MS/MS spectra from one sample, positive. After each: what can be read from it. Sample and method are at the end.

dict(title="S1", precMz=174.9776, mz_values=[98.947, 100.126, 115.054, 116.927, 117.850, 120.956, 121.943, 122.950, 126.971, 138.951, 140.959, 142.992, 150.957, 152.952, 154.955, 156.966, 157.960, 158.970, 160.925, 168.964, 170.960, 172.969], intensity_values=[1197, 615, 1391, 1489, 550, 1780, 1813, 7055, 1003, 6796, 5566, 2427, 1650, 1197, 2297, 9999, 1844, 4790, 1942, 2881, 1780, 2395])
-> Reads as inorganic or metal-containing ion. Retention time: 3.0 min.

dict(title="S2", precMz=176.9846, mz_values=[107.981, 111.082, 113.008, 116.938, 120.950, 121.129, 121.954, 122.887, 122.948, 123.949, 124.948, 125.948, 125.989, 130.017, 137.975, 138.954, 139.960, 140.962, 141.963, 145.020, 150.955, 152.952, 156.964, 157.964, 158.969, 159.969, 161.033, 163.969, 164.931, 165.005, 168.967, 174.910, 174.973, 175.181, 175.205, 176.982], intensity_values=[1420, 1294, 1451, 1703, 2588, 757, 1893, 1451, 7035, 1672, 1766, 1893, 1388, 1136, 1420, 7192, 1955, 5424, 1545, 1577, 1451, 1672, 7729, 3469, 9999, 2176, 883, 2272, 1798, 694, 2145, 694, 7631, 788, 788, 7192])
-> Reads as inorganic or metal-containing ion. Retention time: 2.2 min.

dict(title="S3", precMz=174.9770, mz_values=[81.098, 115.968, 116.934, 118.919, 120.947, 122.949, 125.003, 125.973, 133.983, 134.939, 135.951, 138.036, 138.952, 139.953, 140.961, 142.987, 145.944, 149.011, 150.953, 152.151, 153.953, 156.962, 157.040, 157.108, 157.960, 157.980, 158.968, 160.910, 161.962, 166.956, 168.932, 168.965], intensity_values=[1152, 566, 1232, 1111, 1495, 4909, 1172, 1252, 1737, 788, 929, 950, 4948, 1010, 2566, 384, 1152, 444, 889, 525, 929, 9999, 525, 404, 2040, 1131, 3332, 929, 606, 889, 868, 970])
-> Reads as inorganic or metal-containing ion. Retention time: 1.1 min.

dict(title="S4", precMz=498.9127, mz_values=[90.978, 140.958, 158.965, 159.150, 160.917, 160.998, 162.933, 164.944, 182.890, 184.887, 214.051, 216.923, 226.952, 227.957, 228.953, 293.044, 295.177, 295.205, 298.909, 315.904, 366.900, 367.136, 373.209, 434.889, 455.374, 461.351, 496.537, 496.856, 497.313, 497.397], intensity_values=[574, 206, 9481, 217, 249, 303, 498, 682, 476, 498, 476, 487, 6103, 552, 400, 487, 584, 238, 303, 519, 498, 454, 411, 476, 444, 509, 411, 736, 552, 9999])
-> Reads as inorganic or metal-containing ion. Retention time: 9.8 min.

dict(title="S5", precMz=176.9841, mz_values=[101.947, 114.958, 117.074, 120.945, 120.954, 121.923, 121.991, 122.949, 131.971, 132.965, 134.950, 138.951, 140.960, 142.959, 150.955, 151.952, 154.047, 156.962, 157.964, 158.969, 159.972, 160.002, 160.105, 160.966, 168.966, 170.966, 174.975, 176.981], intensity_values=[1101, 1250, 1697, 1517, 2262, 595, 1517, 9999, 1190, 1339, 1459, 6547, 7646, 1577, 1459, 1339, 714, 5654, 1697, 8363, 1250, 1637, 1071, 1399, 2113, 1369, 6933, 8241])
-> Reads as inorganic or metal-containing ion. Retention time: 1.6 min.

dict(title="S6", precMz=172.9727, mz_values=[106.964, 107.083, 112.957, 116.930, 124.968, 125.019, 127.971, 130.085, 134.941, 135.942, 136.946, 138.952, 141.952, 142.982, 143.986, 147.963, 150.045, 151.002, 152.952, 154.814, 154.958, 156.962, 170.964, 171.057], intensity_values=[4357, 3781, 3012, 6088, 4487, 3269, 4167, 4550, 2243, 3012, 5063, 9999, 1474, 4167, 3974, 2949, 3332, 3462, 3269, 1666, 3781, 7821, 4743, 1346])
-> Reads as inorganic or metal-containing ion. This scan alone may not settle the call. Retention time: 2.7 min.

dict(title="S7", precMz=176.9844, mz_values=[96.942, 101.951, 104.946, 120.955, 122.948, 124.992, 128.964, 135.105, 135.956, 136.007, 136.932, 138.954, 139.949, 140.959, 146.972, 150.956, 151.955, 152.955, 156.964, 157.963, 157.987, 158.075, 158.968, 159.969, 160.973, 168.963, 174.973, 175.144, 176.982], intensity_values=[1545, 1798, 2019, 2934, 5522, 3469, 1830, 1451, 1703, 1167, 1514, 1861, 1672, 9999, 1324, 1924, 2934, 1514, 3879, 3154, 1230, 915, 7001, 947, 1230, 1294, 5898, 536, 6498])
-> Reads as inorganic or metal-containing ion. Retention time: 2.6 min.

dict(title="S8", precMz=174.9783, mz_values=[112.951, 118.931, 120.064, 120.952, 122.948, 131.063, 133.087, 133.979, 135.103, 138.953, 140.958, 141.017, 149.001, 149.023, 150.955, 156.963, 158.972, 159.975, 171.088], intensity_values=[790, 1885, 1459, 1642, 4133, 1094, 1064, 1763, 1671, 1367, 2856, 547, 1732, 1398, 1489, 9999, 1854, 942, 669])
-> Reads as inorganic or metal-containing ion. This scan alone may not settle the call. Retention time: 4.3 min.

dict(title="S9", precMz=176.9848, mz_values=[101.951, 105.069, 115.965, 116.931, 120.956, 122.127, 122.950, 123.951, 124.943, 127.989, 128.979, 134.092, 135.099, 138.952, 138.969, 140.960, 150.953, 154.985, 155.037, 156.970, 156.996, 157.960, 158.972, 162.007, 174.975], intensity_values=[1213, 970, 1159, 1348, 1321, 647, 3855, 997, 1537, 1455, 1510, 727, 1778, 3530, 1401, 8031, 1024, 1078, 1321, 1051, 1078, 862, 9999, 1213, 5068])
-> Reads as inorganic or metal-containing ion. Retention time: 4.5 min.

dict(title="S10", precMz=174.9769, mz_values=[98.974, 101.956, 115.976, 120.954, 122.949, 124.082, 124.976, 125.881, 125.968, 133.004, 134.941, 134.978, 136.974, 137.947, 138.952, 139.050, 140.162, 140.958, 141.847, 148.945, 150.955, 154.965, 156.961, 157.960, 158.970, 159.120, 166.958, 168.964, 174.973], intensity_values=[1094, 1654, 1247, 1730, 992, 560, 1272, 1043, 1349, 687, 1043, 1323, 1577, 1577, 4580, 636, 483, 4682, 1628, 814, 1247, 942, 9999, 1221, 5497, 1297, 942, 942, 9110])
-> Reads as inorganic or metal-containing ion. Retention time: 2.1 min.

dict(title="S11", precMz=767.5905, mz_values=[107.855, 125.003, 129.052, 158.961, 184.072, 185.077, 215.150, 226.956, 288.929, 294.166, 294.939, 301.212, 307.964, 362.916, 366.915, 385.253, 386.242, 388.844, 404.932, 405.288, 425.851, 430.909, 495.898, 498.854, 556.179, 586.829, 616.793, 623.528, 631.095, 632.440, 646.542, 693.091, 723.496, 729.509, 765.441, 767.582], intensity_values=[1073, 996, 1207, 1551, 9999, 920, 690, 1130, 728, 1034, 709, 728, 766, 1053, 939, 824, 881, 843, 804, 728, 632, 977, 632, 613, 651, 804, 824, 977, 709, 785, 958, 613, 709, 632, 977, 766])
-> Peaks explained: 301.212 C15H29N2O4+, 184.072 C5H15NO4P+, 158.961 C3N2O4P+. Tentatively the lipid PS O-34:0 (C40H80NO9P, [M+NH4]+). Retention time: 8.8 min.

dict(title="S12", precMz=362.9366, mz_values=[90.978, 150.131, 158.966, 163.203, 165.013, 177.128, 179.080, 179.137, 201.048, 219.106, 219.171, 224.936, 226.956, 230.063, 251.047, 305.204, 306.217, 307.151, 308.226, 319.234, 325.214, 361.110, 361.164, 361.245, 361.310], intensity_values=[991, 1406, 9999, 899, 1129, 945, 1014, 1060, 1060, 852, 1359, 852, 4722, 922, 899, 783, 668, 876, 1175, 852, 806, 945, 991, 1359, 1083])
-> Reads as inorganic or metal-containing ion. This scan alone may not settle the call. Retention time: 9.5 min.

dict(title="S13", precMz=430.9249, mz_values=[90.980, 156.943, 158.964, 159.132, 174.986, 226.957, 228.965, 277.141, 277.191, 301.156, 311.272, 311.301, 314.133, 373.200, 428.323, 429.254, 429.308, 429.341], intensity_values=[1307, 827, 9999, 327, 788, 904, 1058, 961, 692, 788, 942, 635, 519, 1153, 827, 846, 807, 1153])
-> Reads as inorganic or metal-containing ion. This scan alone may not settle the call. Retention time: 9.6 min.

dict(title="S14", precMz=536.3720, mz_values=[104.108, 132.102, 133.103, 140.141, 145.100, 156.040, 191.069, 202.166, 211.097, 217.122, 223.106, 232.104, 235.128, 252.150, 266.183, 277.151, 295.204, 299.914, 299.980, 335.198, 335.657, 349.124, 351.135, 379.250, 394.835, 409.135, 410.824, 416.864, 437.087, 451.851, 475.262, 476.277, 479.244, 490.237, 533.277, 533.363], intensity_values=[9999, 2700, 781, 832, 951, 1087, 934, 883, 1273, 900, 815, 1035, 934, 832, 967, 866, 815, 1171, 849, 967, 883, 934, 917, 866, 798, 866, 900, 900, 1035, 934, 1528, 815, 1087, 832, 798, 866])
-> Assigned ions: 132.102 C6H14NO2+, 104.108 C5H14NO+. Tentatively the lipid LPC 19:1 (C27H54NO7P, [M+H]+). Retention time: 6.0 min.

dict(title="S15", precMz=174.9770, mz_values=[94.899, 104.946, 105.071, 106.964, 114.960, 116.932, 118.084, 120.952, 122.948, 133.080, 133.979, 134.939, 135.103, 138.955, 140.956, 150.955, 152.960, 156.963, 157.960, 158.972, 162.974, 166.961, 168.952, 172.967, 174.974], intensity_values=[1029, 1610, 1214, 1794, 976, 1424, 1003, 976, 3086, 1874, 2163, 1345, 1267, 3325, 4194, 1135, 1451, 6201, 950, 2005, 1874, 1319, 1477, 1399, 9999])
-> Reads as inorganic or metal-containing ion. This scan alone may not settle the call. Retention time: 3.4 min.

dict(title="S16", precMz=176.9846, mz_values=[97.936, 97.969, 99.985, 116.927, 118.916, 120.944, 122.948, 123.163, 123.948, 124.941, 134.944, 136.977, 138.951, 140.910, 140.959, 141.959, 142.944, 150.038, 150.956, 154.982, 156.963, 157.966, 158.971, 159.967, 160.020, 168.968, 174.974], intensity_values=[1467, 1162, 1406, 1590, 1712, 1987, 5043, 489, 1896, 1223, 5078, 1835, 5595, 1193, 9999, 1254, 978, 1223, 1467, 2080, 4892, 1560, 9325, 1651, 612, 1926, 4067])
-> Reads as inorganic or metal-containing ion. Retention time: 1.1 min.

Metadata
Source: Acropora yongei
Acquired on: maXis
Material: coral tissue extract
Extract: 70% methanol
Method: C18 UPLC, positive ESI, maXis Q-TOF
Project: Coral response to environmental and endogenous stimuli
Tags: coral, bleaching, growth, ontogeny
MassIVE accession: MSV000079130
